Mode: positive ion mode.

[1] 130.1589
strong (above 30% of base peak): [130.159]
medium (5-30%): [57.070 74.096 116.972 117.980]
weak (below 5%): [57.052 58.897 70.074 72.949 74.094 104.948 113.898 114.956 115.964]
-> Composition C8H20N+; not identified further. Retention time: 20.8 min.

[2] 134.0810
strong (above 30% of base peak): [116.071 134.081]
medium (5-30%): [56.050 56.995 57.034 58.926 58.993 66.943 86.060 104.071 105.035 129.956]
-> Candidate ion formulas, none certain: C5H12NO3+ 0.93. If right, neutral C5H11NO3, [M+H]+. Under C5H12NO3+: peaks explained: 116.071 C5H10NO2+, 104.071 C4H10NO2+, 86.060 C4H8NO+, 57.034 C3H5O+, 56.050 C3H6N+. Mass differences fit H2O to 116.071, CH2O to 104.071. Retention time: 21.1 min.

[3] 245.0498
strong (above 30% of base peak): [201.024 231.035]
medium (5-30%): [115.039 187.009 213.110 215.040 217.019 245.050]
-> Candidate ion formulas, none certain: C10H14ClN2OS+ 0.10. Mass differences fit CH2O to 215.040. Retention time: 21.1 min.

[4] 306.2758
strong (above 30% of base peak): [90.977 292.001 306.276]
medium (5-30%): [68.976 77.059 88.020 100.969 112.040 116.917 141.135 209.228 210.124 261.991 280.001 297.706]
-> Low-mass fragments fit 77.059 C3H9O2+. Retention time: 22.4 min.

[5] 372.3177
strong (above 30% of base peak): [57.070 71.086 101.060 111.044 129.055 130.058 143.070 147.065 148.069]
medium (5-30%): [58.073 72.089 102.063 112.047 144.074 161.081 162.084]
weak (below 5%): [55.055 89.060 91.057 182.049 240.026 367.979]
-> Tentatively Di(2-ethylhexyl) adipate, CCCCC(CC)COC(=O)CCCCC(=O)OCC(CC)CCCC (C22H42O4, [M+H]+). The selected precursor is its M+1 isotope peak. (p = 0.67). Retention time: 22.4 min.

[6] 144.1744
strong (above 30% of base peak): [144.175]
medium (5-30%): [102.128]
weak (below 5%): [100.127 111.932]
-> Tentatively Tripropylamine, CCCN(CCC)CCC (C9H21N, [M+H]+). Likely class: Organonitrogen compounds. (p = 0.60). Retention time: 24.3 min.
Possible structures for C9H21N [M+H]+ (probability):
- Tripropylamine, CCCN(CCC)CCC (0.60)
- none of these (0.40)
Annotated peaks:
- 144.175 = C9H22N+ precursor
- 102.128 = C6H16N+ (loss of C3H6)

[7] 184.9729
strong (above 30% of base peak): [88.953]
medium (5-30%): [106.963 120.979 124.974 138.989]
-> Reads as inorganic or metal-containing ion. (p = 0.80). Retention time: 24.8 min.

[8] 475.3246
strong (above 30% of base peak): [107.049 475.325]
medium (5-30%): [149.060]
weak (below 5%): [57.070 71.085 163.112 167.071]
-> Candidate ion formulas, none certain: C25H47O8+ 0.22. Low-mass fragments fit 163.112 C11H15O+, 107.049 C7H7O+, 71.085 C5H11+, 57.070 C4H9+. Retention time: 24.9 min.

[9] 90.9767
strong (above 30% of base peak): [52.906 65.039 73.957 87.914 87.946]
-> Reads as inorganic or metal-containing ion. (p = 0.65). Retention time: 24.9 min.

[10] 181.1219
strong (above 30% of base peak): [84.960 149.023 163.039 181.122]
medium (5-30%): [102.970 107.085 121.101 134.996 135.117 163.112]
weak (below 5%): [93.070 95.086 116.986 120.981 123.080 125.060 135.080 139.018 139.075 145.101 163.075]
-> Likely formula C11H16O2 ([M+H]+, ion C11H17O2+). Retention time: 25.9 min.

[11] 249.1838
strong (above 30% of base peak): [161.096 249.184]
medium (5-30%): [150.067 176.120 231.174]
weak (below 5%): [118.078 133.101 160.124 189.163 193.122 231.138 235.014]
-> Likely formula C16H24O2 ([M+H]+, ion C16H25O2+). (p = 0.84). Retention time: 26.2 min.
Annotated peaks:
- 249.184 = C16H25O2+ precursor
- 231.174 = C16H23O+ (loss of H2O)
- 193.122 = C12H17O2+ (loss of C4H8)
- 189.163 = C14H21+ (loss of C2H4O2)
- 161.096 = C11H13O+ (loss of C5H12O)
- 150.067 = C9H10O2+•
- 133.101 = C10H13+ (loss of C6H12O2)

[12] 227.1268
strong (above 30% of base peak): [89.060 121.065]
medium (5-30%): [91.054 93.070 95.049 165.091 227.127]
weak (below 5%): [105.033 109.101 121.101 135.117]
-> Likely formula C12H18O4 ([M+H]+, ion C12H19O4+). (p = 0.81). Retention time: 26.2 min.
Possible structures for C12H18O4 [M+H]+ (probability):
- 2-[2-(2-phenoxyethoxy)ethoxy]ethanol, OCCOCCOCCOc1ccccc1 (0.28)
- none of these (0.72)
Annotated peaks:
- 227.127 = C12H19O4+ precursor
- 165.091 = C10H13O2+ (loss of C2H6O2)
- 135.117 = C10H15+ (loss of C2H4O4)
- 121.101 = C9H13+ (loss of C3H6O4)
- 121.065 = C8H9O+ (loss of C4H10O3)
- 109.101 = C8H13+ (loss of C4H6O4)
- 105.033 = C7H5O+ (loss of C5H14O3)
- 95.049 = C6H7O+ (loss of C6H12O3)
- 93.070 = C7H9+ (loss of C5H10O4)
- 91.054 = C7H7+ (loss of C5H12O4)
- 89.060 = C4H9O2+ (loss of C8H10O2)

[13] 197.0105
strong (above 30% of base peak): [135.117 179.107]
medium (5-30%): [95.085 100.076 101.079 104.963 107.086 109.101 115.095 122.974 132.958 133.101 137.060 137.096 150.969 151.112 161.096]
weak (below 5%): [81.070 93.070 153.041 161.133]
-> Mass differences fit C2H6O to 150.969. Retention time: 26.9 min.

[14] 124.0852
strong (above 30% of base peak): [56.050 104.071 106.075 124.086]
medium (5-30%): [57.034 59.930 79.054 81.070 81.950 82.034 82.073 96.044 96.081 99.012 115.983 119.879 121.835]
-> Mass differences fit H2O to 106.075. Low-mass fragments fit 96.081 C6H10N+, 81.070 C6H9+, 79.054 C6H7+, 56.050 C3H6N+. Retention time: 27.3 min.

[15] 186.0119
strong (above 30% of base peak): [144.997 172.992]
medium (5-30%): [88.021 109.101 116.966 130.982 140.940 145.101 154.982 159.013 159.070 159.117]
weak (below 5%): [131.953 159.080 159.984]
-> No annotation. Retention time: 28.5 min.

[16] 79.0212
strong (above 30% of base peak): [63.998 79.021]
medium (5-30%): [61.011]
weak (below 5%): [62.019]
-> [M+H]+ of C2H6OS: Dimethyl sulfoxide, C[S+](C)[O-]. (p = 0.90). Retention time: 30.0 min.
Possible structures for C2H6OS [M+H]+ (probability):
- Dimethyl sulfoxide, C[S+](C)[O-] (0.90)
- none of these (0.10)
Annotated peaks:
- 79.021 = C2H7OS+ precursor
- 61.011 = C2H5S+ (loss of H2O)

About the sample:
Acquired on: Q Exactive HF
Material: river surface water
Setting: river, Luxembourg monitoring
Method: LC-HRMS Q Exactive HF, positive mode
Extract: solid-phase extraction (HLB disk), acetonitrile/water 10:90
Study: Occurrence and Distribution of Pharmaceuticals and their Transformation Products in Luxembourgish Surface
